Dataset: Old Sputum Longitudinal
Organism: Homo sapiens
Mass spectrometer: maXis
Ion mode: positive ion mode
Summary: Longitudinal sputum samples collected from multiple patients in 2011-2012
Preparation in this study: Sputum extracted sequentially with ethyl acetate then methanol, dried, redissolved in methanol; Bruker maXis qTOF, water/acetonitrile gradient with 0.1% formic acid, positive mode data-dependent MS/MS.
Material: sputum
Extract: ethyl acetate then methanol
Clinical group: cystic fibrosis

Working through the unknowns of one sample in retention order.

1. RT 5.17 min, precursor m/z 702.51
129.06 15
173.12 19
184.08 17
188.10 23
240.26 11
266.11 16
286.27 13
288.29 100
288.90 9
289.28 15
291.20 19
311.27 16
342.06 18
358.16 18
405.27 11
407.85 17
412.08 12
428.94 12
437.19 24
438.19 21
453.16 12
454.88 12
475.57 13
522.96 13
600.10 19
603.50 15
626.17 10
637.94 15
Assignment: Peaks explained: 603.50 C38H67O5+, 311.27 C23H35+, 184.08 C12H10NO+. Best ion formula, uncertain: C38H73NO8P+.

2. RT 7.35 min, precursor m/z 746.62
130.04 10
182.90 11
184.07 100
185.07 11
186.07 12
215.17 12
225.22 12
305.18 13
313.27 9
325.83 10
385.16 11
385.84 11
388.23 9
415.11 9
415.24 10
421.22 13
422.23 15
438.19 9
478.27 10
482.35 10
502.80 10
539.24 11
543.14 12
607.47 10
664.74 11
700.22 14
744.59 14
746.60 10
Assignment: Best ion formula, uncertain: C41H85N3O6P+.

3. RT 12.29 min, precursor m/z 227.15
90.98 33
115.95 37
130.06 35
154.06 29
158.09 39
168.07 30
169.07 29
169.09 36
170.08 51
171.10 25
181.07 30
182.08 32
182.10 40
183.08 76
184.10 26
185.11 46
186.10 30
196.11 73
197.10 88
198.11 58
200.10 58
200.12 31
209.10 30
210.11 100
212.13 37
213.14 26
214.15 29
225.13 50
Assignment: Best ion formula, uncertain: C15H19N2+. This spectrum alone may not be enough to confirm it.

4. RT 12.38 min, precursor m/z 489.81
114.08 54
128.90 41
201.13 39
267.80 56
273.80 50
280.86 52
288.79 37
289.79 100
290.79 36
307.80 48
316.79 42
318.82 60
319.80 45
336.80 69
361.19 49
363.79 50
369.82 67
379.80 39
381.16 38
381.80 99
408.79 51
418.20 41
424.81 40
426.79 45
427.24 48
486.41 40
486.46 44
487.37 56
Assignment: Likely inorganic or metal-containing ion. (p = 0.65)

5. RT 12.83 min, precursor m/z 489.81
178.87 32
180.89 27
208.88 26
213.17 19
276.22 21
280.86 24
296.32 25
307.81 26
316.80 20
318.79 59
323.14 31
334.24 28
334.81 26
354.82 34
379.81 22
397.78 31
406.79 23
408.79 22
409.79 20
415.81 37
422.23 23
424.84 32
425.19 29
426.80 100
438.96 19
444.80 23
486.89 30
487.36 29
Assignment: Likely inorganic or metal-containing ion. (p = 0.65)

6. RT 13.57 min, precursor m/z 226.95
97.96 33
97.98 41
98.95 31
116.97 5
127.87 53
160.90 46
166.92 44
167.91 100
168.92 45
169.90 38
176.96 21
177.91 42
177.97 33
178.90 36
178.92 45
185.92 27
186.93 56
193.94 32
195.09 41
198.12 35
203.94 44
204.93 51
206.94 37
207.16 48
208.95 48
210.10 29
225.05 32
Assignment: Likely inorganic or metal-containing ion. (p = 0.65)
